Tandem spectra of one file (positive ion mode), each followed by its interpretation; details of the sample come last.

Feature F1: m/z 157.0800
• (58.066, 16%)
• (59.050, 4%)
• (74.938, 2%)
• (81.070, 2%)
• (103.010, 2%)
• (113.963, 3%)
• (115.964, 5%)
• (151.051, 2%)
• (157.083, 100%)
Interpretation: Small ions: 81.070 C6H9+, 58.066 C3H8N+. Eluted at 1314 s.

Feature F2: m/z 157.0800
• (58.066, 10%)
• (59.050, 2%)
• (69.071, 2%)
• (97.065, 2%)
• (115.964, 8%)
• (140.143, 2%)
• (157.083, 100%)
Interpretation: Small ions: 69.071 C5H9+, 58.066 C3H8N+. Eluted at 1315 s.

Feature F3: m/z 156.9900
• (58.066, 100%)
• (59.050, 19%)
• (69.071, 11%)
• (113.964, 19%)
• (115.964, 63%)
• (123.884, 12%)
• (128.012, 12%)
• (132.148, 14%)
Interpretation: No annotation. Eluted at 1315 s.

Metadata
Instrument: Q Exactive
Preparation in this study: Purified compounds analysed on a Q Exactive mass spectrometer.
Method: Q Exactive
Run type: standard
Material: cyclotheonamide
Project: Theonella swinhoei standards
